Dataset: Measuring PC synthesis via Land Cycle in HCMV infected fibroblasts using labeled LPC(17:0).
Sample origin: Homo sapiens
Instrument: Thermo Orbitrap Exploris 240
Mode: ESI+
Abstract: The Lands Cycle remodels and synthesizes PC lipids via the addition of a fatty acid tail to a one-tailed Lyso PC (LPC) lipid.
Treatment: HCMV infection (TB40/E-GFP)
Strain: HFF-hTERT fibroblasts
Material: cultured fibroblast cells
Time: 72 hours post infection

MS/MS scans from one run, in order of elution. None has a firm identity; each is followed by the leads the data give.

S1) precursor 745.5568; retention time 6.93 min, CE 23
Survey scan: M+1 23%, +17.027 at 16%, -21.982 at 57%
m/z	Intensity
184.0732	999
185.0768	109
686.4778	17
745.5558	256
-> Tentative composition C41H79NO8P+.

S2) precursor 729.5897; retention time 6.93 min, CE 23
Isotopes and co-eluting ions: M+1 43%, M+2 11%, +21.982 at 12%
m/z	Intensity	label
184.0732	999	C5H15NO4P+
546.4562	11
670.4423	16
711.5602	86
729.5841	28	C41H82N2O6P+ (precursor)
-> [M+H]+ of SM 36:2;O2, C41H81N2O6P. This scan alone may not settle the call. (p = 0.93)

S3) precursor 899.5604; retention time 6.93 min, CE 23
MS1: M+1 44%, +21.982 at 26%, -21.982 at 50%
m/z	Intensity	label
104.1069	29
184.0730	36
228.9656	16
283.0187	999	C6H13NaO9P+
302.1364	41
617.5494	201
618.5538	12
639.5311	147
640.5381	12
657.5440	21
781.6357	16
899.5608	657	C46H85NaO13P+ (precursor)
-> Ion C46H85NaO13P+, likely [M+Na]+ of C46H85O13P; structure open. Likely class: Glycerophospholipids. (p = 0.88)

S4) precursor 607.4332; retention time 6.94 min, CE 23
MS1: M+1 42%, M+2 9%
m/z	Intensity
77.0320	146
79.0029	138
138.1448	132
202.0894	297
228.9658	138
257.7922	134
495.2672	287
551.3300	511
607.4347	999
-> Tentative composition C34H64KO6+. This ion alone may not settle the call.

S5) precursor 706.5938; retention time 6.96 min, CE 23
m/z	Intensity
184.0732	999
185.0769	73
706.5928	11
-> Likely the lipid SM 34:0;O2 (C39H81N2O6P, [M+H]+). What was isolated is the M+1 isotope of that ion. (p = 0.81) The spectrum may be mixed.

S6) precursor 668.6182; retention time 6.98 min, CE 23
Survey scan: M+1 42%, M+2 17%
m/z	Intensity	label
146.1691	7
146.9816	28
150.8464	6
184.0731	9
202.0659	9
227.1078	6
283.2629	238	C18H35O2+
311.2943	242	C20H39O2+
312.2977	10
404.4642	6
544.5051	134
545.4556	8
545.5079	14
571.4690	9
590.0037	6
647.6127	6
668.6173	999	C41H82NO5+ (precursor)
-> Tentative composition C41H82NO5+.

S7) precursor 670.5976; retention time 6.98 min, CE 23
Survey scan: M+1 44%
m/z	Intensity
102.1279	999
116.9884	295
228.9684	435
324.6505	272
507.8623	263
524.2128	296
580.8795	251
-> Tentative composition C40H80NO6+.

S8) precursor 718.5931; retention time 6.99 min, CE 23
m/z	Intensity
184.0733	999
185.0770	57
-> [M+H]+ of SM 35:1;O2, C40H81N2O6P. What was isolated is the M+1 isotope of that ion. (p = 0.92) The spectrum may be mixed.

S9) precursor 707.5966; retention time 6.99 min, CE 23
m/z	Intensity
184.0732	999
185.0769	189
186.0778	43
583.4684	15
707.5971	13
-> Likely the lipid SM 34:0;O2 (C39H81N2O6P, [M+H]+). What was isolated is the M+2 isotope of that ion. (p = 0.76) The spectrum may be mixed.

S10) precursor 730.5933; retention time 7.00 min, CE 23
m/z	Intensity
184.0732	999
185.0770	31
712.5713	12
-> [M+H]+ of SM 36:2;O2, C41H81N2O6P. What was isolated is the M+1 isotope of that ion. (p = 0.93) The spectrum may be mixed.

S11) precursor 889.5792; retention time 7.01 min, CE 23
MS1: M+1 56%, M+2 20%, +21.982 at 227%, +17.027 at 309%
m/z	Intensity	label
93.0697	17
184.0732	28
205.1954	14
228.9710	30
243.7799	16
263.0094	15
271.2437	24
283.0189	461
284.0225	95
284.0404	15
285.0236	71
289.2523	28
341.3051	399	C21H41O3+
363.2902	19
377.9234	17
429.3193	22
558.4557	17
606.5570	26
607.5555	93
628.5288	21
629.5494	999	C41H73O4+
630.5552	33
724.9991	16
746.8317	18
773.5300	25
889.5716	369	C47H86O13P+ (precursor)
-> A weak lead: PI 38:3, C47H85O13P, [M+H]+. (p = 0.63)

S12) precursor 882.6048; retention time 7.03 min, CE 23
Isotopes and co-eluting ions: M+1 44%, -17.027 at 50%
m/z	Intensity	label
104.1072	484
127.0570	196
184.0740	630	C5H15NO4P+
202.0877	301
228.9614	325
286.1422	314	C10H25NO6P+
289.7727	181
596.5618	397	C37H74NO4+
680.4998	325
739.5749	356
795.4866	999
-> Ion formula C45H89NO13P+; adduct and structure open. Likely class: Glycerophospholipids. This ion alone may not settle the call. (p = 0.95)

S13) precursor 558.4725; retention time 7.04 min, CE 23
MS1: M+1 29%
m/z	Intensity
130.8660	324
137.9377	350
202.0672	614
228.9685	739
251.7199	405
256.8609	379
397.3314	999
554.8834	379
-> Tentative composition C32H64NO6+.

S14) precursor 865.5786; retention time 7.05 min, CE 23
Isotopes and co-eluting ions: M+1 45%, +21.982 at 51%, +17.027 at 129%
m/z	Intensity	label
180.1044	104
184.0733	228	C9H12O4+•
186.1653	101
207.9981	95
212.8792	92
302.1351	133	C14H22O7+•
355.0696	192
356.0726	219	C15H16O10+•
550.9258	90
561.6235	110
605.5503	999	C39H73O4+
672.4231	103
680.4949	293
739.5734	463	C43H79O9+
797.4895	215
797.5823	156
-> Likely the lipid PI 36:1 (C45H85O13P, [M+H]+). (p = 0.88)

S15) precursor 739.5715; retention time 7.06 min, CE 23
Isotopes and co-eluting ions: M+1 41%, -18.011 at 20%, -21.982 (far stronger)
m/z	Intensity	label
86.0964	60	C5H12N+
146.9824	13
164.0083	27
184.0733	308
185.0770	77
186.0777	32
362.2771	11
556.5057	239	C35H67NNaO2+
598.4888	23
599.5032	11
680.4976	999	C37H72NNaO6P+ loss of C3H9N
681.5009	21
696.4649	27
739.5729	725	C40H81N2NaO6P+ (precursor)
-> Ion C40H81N2NaO6P+, likely [M+Na]+ of C40H81N2O6P; structure open. Likely class: Sphingolipids. (p = 0.85)
